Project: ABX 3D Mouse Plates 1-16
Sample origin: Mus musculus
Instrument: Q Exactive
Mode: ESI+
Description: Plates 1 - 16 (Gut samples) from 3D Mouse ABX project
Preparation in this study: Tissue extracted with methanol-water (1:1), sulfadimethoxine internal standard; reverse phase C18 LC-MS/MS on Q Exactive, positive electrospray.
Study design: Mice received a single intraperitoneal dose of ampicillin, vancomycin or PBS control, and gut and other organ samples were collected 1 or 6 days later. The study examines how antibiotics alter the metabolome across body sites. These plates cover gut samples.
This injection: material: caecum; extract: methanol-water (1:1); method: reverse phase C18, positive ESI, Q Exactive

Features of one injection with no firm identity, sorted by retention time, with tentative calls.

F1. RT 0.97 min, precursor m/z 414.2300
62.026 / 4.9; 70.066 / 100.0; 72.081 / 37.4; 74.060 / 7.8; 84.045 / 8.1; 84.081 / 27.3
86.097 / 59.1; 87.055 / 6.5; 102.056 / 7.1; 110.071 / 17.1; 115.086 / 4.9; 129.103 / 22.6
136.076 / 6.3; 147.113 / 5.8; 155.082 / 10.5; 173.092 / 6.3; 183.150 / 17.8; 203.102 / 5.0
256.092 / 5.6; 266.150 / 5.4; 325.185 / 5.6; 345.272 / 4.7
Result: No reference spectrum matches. Formula: undetermined. Low-mass fragments fit 173.092 C7H13N2O3+, 155.082 C7H11N2O2+, 147.113 C6H15N2O2+, 136.076 C8H10NO+, 110.071 C5H8N3+, 87.055 C3H7N2O+, 86.097 C5H12N+, 84.081 C5H10N+, 84.045 C4H6NO+, 74.060 C3H8NO+, 72.081 C4H10N+, 70.066 C4H8N+.

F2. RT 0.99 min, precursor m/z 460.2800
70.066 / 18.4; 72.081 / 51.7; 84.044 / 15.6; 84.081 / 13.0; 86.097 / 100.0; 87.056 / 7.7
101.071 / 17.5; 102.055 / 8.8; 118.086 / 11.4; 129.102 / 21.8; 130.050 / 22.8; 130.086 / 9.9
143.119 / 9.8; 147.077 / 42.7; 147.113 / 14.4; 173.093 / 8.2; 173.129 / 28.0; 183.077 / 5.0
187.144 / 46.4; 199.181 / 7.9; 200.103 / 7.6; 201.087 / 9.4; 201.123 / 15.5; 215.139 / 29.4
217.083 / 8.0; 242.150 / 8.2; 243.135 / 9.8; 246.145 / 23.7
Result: Best ion formula, uncertain: C21H44NNaO6P+. The call may need more than this one scan.

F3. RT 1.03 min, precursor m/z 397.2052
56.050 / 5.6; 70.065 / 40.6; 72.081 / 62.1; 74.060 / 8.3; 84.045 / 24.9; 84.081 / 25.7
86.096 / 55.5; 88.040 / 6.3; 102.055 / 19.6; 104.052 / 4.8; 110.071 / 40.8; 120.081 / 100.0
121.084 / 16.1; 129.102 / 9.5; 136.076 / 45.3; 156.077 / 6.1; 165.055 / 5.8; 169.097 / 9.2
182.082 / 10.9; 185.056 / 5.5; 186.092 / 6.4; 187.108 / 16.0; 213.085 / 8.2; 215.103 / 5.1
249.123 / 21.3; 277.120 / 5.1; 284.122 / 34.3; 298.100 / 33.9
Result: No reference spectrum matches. Formula: undetermined. Low-mass fragments fit 169.097 C8H13N2O2+, 156.077 C6H10N3O2+, 136.076 C8H10NO+, 120.081 C8H10N+, 110.071 C5H8N3+, 102.055 C4H8NO2+, 88.040 C3H6NO2+, 86.096 C5H12N+, 84.081 C5H10N+, 84.045 C4H6NO+, 74.060 C3H8NO+, 72.081 C4H10N+, 70.065 C4H8N+, 56.050 C3H6N+.

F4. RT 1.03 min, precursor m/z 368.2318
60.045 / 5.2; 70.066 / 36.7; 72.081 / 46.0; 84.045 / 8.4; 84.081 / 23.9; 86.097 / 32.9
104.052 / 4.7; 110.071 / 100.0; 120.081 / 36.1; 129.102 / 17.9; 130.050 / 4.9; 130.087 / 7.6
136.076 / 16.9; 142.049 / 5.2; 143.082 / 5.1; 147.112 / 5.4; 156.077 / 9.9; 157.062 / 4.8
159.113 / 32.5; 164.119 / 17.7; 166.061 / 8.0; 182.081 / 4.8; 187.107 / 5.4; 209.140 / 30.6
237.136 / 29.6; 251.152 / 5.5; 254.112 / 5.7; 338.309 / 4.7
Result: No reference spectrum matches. Formula: undetermined. Low-mass fragments fit 164.119 C9H14N3+, 156.077 C6H10N3O2+, 147.112 C6H15N2O2+, 143.082 C6H11N2O2+, 136.076 C8H10NO+, 130.087 C6H12NO2+, 120.081 C8H10N+, 110.071 C5H8N3+, 86.097 C5H12N+, 84.081 C5H10N+, 84.045 C4H6NO+, 72.081 C4H10N+, 70.066 C4H8N+, 60.045 C2H6NO+.

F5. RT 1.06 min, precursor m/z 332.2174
70.066 / 14.6 (C4H8N+); 72.081 / 15.3 (C4H10N+); 84.045 / 4.9 (C4H6NO+); 84.081 / 35.8 (C5H10N+); 86.097 / 100.0 (C5H12N+); 87.100 / 2.2
102.055 / 6.2 (C4H8NO2+); 110.071 / 4.9 (C5H8N3+); 120.080 / 7.6 (C8H10N+); 129.102 / 10.8; 130.086 / 30.3 (C6H12NO2+); 131.090 / 2.4
147.113 / 7.7 (C6H15N2O2+); 155.082 / 7.3 (C7H11N2O2+); 157.134 / 4.3 (C8H17N2O+); 173.092 / 9.8 (C7H13N2O3+); 199.181 / 30.9 (C11H23N2O+); 201.087 / 4.5 (C8H13N2O4+)
201.124 / 2.4; 219.134 / 2.2; 227.175 / 6.5 (C12H23N2O2+); 268.191 / 7.5
Result: Tentatively Leu-Ile-Ser, CCC(C)C(NC(=O)C(N)CC(C)C)C(=O)NC(CO)C(=O)O or a related isomer (C15H29N3O5, [M+H]+). (p = 0.51).
Possible structures for C15H29N3O5 [M+H]+ (probability): Leu-Leu-Ser, CC(C)CC(N)C(=O)NC(CC(C)C)C(=O)NC(CO)C(=O)O, p=15%; Ile-Leu-Ser, CCC(C)C(N)C(=O)NC(CC(C)C)C(=O)NC(CO)C(=O)O, p=7%; Leu-Ile-Ser, CCC(C)C(NC(=O)C(N)CC(C)C)C(=O)NC(CO)C(=O)O, p=6%; none of these, p=72%

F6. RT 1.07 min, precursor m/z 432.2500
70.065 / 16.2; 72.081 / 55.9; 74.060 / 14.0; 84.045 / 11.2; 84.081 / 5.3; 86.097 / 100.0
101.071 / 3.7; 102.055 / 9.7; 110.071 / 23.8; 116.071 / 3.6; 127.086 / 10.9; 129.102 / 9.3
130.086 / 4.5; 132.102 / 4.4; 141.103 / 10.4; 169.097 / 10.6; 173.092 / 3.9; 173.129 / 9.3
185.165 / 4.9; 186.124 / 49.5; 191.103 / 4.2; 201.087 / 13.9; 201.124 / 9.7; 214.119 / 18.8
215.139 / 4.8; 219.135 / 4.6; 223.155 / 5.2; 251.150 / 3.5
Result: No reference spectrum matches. Ranked ion formulas (unconfirmed): C23H34N3O5+, score 0.44. Low-mass fragments fit 173.129 C8H17N2O2+, 169.097 C8H13N2O2+, 141.103 C7H13N2O+, 127.086 C6H11N2O+, 110.071 C5H8N3+, 102.055 C4H8NO2+, 86.097 C5H12N+, 84.081 C5H10N+, 84.045 C4H6NO+, 74.060 C3H8NO+, 72.081 C4H10N+, 70.065 C4H8N+.

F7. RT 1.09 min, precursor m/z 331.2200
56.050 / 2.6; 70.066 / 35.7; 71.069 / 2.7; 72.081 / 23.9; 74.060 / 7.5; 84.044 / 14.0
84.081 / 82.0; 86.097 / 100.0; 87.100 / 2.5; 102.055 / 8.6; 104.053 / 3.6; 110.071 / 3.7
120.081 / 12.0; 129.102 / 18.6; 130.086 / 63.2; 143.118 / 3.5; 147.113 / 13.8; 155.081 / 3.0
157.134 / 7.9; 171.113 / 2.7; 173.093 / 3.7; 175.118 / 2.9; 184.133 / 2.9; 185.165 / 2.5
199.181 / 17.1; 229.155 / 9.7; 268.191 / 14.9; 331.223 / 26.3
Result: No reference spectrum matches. Formula: undetermined. Low-mass fragments fit 147.113 C6H15N2O2+, 130.086 C6H12NO2+, 120.081 C8H10N+, 102.055 C4H8NO2+, 86.097 C5H12N+, 84.081 C5H10N+, 84.044 C4H6NO+, 74.060 C3H8NO+, 72.081 C4H10N+, 70.066 C4H8N+.

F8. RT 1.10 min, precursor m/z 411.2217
56.050 / 5.2 (C3H6N+); 59.960 / 4.7; 60.045 / 11.9 (C2H6NO+); 70.066 / 14.0 (C4H8N+); 72.081 / 100.0 (C4H10N+); 74.061 / 8.9 (C3H8NO+)
84.045 / 31.6 (C4H6NO+); 84.081 / 48.3 (C5H10N+); 85.084 / 5.5; 86.097 / 46.3 (C5H12N+); 87.056 / 6.0 (C3H7N2O+); 88.039 / 7.3 (C3H6NO2+)
102.055 / 40.4 (C4H8NO2+); 110.071 / 10.9 (C5H8N3+); 120.081 / 31.1 (C8H10N+); 136.076 / 63.4 (C8H10NO+); 137.079 / 5.3; 138.066 / 6.8 (C6H8N3O+)
166.087 / 7.2 (C9H12NO2+); 182.081 / 27.8 (C9H12NO3+); 201.125 / 47.5; 216.096 / 7.0 (C6H15N3NaO4+); 229.119 / 24.1 (C10H17N2O4+); 293.112 / 8.3
411.221 / 28.6 (precursor)
Result: Likely formula C17H32N4O6 ([M+Na]+, ion C17H32N4NaO6+). This scan alone may not settle the call. (p = 0.90)

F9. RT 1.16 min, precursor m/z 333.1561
70.065 / 29.9 (C4H8N+); 72.081 / 16.1 (C4H10N+); 84.045 / 17.2 (C4H6NO+); 84.081 / 33.3 (C5H10N+); 86.097 / 100.0 (C5H12N+); 87.100 / 6.5
99.056 / 30.7 (C4H7N2O+); 102.055 / 5.2 (C4H8NO2+); 110.072 / 7.0 (C5H8N3+); 120.081 / 30.0 (C8H10N+); 129.103 / 17.3; 130.087 / 15.2 (C6H12NO2+)
132.081 / 20.9 (C9H10N+); 132.102 / 4.7 (C6H14NO2+); 136.077 / 4.1; 141.066 / 5.6 (C6H9N2O2+); 147.113 / 14.9 (C6H15N2O2+); 155.082 / 4.4 (C7H11N2O2+)
159.092 / 21.9 (C10H11N2+); 170.061 / 4.3 (C11H8NO+); 187.087 / 36.5 (C11H11N2O+); 199.181 / 20.7; 217.137 / 6.0; 230.129 / 7.7 (C13H16N3O+)
245.092 / 4.8 (C13H13N2O3+); 258.124 / 5.2 (C14H16N3O2+); 276.730 / 4.3; 303.143 / 4.1
Result: [M+H]+ of C16H20N4O4; probably CC(N)C(=O)NC(Cc1c[nH]c2ccccc12)C(=O)NCC(=O)O or a near isomer. (p = 0.73).
Possible structures for C16H20N4O4 [M+H]+ (probability): CC(N)C(=O)NC(Cc1c[nH]c2ccccc12)C(=O)NCC(=O)O, p=73%; none of these, p=27%

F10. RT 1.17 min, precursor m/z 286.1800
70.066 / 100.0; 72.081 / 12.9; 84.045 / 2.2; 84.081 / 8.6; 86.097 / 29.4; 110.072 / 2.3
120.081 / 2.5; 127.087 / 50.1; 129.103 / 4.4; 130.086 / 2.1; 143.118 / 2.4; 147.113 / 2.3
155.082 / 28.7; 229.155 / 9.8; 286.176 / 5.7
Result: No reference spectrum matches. Formula: undetermined. Low-mass fragments fit 86.097 C5H12N+, 84.081 C5H10N+, 72.081 C4H10N+, 70.066 C4H8N+.

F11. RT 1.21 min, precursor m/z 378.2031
70.066 / 100.0 (C4H8N+); 71.069 / 6.1; 72.081 / 91.6 (C4H10N+); 74.061 / 3.7; 76.019 / 3.0; 84.045 / 4.2 (C4H6NO+)
84.081 / 22.1 (C5H10N+); 86.097 / 48.9 (C5H12N+); 101.071 / 4.0; 110.072 / 7.5 (C5H8N3+); 116.071 / 70.5 (C5H10NO2+); 120.081 / 24.0 (C8H10N+)
129.102 / 7.1; 136.076 / 85.4 (C8H10NO+); 137.079 / 15.6; 155.933 / 3.1; 169.134 / 43.9 (C9H17N2O+); 170.137 / 3.5
197.129 / 14.4 (C10H17N2O2+); 201.124 / 6.0 (C9H17N2O3+); 219.149 / 4.5 (C13H19N2O+); 235.145 / 33.5 (C13H19N2O2+); 236.149 / 7.2; 247.797 / 2.9
263.139 / 4.3 (C14H19N2O3+); 332.217 / 3.4; 368.435 / 3.3
Result: Tentatively Val-Tyr-Pro, CC(C)C(N)C(=O)NC(Cc1ccc(O)cc1)C(=O)N1CCCC1C(=O)O or a related isomer (C19H27N3O5, [M+H]+). Likely class: Carboxylic acids and derivatives. (p = 0.52).
Possible structures for C19H27N3O5 [M+H]+ (probability): Val-Tyr-Pro, CC(C)C(N)C(=O)NC(Cc1ccc(O)cc1)C(=O)N1CCCC1C(=O)O, p=25%; Tyr-Val-Pro, CC(C)C(NC(=O)C(N)Cc1ccc(O)cc1)C(=O)N1CCCC1C(=O)O, p=21%; none of these, p=54%

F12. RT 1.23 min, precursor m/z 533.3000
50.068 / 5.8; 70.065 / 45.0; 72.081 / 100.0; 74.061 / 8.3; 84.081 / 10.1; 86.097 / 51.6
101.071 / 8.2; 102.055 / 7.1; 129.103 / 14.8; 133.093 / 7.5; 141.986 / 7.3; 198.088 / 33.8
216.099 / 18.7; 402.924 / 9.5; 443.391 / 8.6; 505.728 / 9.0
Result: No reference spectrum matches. Formula: undetermined. Low-mass fragments fit 102.055 C4H8NO2+, 101.071 C4H9N2O+, 86.097 C5H12N+, 84.081 C5H10N+, 74.061 C3H8NO+, 72.081 C4H10N+, 70.065 C4H8N+.

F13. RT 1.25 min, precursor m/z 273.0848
70.066 / 59.0 (C4H8N+); 72.081 / 45.3 (C4H10N+); 84.045 / 12.8 (C4H6NO+); 84.081 / 14.8 (C5H10N+); 86.097 / 40.2; 110.073 / 6.8
112.087 / 8.1; 116.071 / 11.7 (C5H10NO2+); 129.102 / 25.6; 159.092 / 8.4 (C10H11N2+); 175.119 / 34.4; 206.885 / 6.9
221.163 / 8.0; 229.064 / 7.1; 273.084 / 100.0 (precursor)
Result: Best ion formula, uncertain: C12H14N2NaO4+. Another ion of the same compound would help confirm this. (p = 0.83)

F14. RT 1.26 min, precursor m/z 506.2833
70.066 / 8.3 (C4H8N+); 72.081 / 7.9 (C4H10N+); 74.060 / 19.3 (C3H8NO+); 75.074 / 4.3; 84.045 / 5.2 (C4H6NO+); 84.081 / 6.2 (C5H10N+)
86.097 / 100.0 (C5H12N+); 104.053 / 5.3; 124.910 / 4.4; 126.034 / 4.9; 130.086 / 18.1 (C6H12NO2+); 141.066 / 7.1 (C6H9N2O2+)
142.123 / 5.4 (C8H16NO+); 171.981 / 4.4; 173.092 / 5.5 (C7H13N2O3+); 175.108 / 8.0 (C7H15N2O3+); 185.092 / 44.5 (C8H13N2O3+); 187.144 / 20.8 (C9H19N2O2+)
191.103 / 9.1 (C7H15N2O4+); 201.088 / 4.8 (C8H13N2O4+); 203.103 / 9.3 (C8H15N2O4+); 207.883 / 4.4; 215.139 / 26.3 (C10H19N2O3+); 286.178 / 5.5
298.177 / 22.1 (C14H24N3O4+); 399.049 / 5.6; 471.786 / 4.7
Result: Best ion formula, uncertain: C21H40N5O9+. (p = 0.65).
Possible structures for C21H39N5O9 [M+H]+ (probability): CC(C)CC(NC(=O)C(NC(=O)C(N)C(C)O)C(C)O)C(=O)NC(C(=O)NC(C)C(=O)O)C(C)O (in silico), p=11%; none of these, p=89%

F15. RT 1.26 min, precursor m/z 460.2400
70.065 / 26.1 (C4H8N+); 72.081 / 55.6 (C4H10N+); 84.045 / 8.6 (C4H6NO+); 84.081 / 8.2 (C5H10N+); 86.097 / 100.0 (C5H12N+); 87.056 / 5.1 (C3H7N2O+)
101.071 / 28.7 (C4H9N2O+); 102.055 / 31.2 (C4H8NO2+); 118.087 / 4.7 (C5H12NO2+); 129.066 / 21.7 (C5H9N2O2+); 129.103 / 22.8; 130.050 / 5.2 (C5H8NO3+)
130.087 / 6.0 (C6H12NO2+); 132.102 / 13.9 (C6H14NO2+); 147.076 / 9.7 (C5H11N2O3+); 147.113 / 16.1 (C6H15N2O2+); 155.082 / 7.3 (C7H11N2O2+); 173.092 / 15.5 (C7H13N2O3+)
173.129 / 16.6 (C8H17N2O2+); 187.145 / 5.7 (C9H19N2O2+); 197.129 / 9.7 (C10H17N2O2+); 199.182 / 7.3; 201.088 / 19.8 (C8H13N2O4+); 201.123 / 5.6 (C9H17N2O3+)
214.118 / 7.0 (C9H16N3O3+); 215.140 / 4.9; 243.135 / 14.5 (C11H19N2O4+); 258.107 / 6.1
Result: Likely formula C19H33N5O8 ([M+H]+, ion C19H34N5O8+). (p = 0.85)

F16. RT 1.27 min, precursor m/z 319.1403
70.066 / 29.9 (C4H8N+); 72.081 / 28.1 (C4H10N+); 84.045 / 14.7 (C4H6NO+); 84.081 / 18.2 (C5H10N+); 86.097 / 35.7 (C5H12N+); 87.056 / 25.2 (C3H7N2O+)
88.040 / 5.4 (C3H6NO2+); 110.072 / 9.2 (C5H8N3+); 120.081 / 30.0 (C8H10N+); 129.103 / 20.4; 130.065 / 41.5 (C9H8N+); 130.086 / 8.9 (C6H12NO2+)
146.060 / 24.0 (C9H8NO+); 147.113 / 6.1; 159.092 / 15.8 (C10H11N2+); 169.076 / 7.0 (C11H9N2+); 170.060 / 5.9 (C11H8NO+); 188.071 / 100.0 (C11H10NO2+)
189.075 / 5.2; 205.098 / 8.9 (C11H13N2O2+); 238.789 / 4.7; 243.076 / 22.2 (C13H11N2O3+); 260.104 / 7.2; 284.105 / 7.1
285.086 / 29.9; 302.114 / 16.4 (C15H16N3O4+); 308.844 / 4.9; 319.138 / 5.1 (precursor)
Result: [M+H]+ of C15H18N4O4; probably Asn-Trp, NC(=O)CC(N)C(=O)NC(Cc1c[nH]c2ccccc12)C(=O)O or a near isomer. Likely class: Carboxylic acids and derivatives. (p = 0.74).
Possible structures for C15H18N4O4 [M+H]+ (probability): Asn-Trp, NC(=O)CC(N)C(=O)NC(Cc1c[nH]c2ccccc12)C(=O)O, p=74%; none of these, p=26%

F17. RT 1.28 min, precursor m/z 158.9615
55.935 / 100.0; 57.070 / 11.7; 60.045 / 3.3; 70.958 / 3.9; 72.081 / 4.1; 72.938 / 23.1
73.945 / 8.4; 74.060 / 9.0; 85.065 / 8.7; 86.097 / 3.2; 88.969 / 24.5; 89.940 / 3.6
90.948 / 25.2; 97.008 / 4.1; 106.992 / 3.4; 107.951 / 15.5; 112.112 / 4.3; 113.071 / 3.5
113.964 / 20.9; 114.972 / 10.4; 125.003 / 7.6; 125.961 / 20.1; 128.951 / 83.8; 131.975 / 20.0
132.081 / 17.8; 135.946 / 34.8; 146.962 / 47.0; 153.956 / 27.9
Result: Likely inorganic or metal-containing ion. (p = 0.80)

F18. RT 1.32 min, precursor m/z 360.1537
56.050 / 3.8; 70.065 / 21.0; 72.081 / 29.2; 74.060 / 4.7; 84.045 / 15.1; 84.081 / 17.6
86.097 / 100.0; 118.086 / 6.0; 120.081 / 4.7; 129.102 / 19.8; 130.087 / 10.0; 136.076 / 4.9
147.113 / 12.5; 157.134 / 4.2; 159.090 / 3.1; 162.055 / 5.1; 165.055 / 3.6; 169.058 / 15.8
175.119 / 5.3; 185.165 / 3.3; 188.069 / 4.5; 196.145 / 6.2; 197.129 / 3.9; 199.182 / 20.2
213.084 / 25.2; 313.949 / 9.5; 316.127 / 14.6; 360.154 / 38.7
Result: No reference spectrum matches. Ranked ion formulas (unconfirmed): C16H21F3N3O3+, score 0.83. The first would be C16H20F3N3O3 as [M+H]+. If C16H21F3N3O3+: fragment formulas: 316.127 C14H17F3N3O2+, 196.145 C10H18N3O+, 188.069 C9H9F3N+, 157.134 C8H17N2O+, 147.113 C6H15N2O2+, 130.087 C6H12NO2+, 120.081 C8H10N+, 118.086 C5H12NO2+, 86.097 C5H12N+, 84.081 C5H10N+, 84.045 C4H6NO+, 74.060 C3H8NO+, 72.081 C4H10N+, 70.065 C4H8N+.

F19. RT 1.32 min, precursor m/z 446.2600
70.065 / 35.4 (C4H8N+); 72.081 / 50.7 (C4H10N+); 74.061 / 4.9 (C3H8NO+); 84.045 / 6.5 (C4H6NO+); 84.081 / 16.9 (C5H10N+); 86.097 / 100.0 (C5H12N+)
87.055 / 5.2 (C3H7N2O+); 88.039 / 7.4 (C3H6NO2+); 101.071 / 4.4 (C4H9N2O+); 116.071 / 4.3 (C5H10NO2+); 129.102 / 19.6; 130.086 / 13.0 (C6H12NO2+)
133.061 / 4.5 (C4H9N2O3+); 143.118 / 3.9; 147.113 / 13.1 (C6H15N2O2+); 159.113 / 4.8 (C7H15N2O2+); 171.113 / 4.4 (C8H15N2O2+); 173.128 / 4.2 (C8H17N2O2+)
186.123 / 5.9 (C8H16N3O2+); 187.107 / 5.6; 199.181 / 5.5 (C11H23N2O+); 228.133 / 5.4; 231.096 / 4.1; 282.144 / 5.1
320.172 / 3.6; 364.909 / 4.4; 394.952 / 3.9; 446.262 / 6.5 (precursor)
Result: Likely formula C19H35N5O7 ([M+H]+, ion C19H36N5O7+). This scan alone may not settle the call. (p = 0.84).
Possible structures for C19H35N5O7 [M+H]+ (probability): CC(C)CC(NC(=O)C(CO)NC(=O)C(CCC(N)=O)NC(=O)C(N)C(C)C)C(=O)O (in silico), p=8%; CCC(C)C(NC(=O)C(CO)NC(=O)C(CCC(N)=O)NC(=O)C(N)C(C)C)C(=O)O (in silico), p=4%; none of these, p=88%
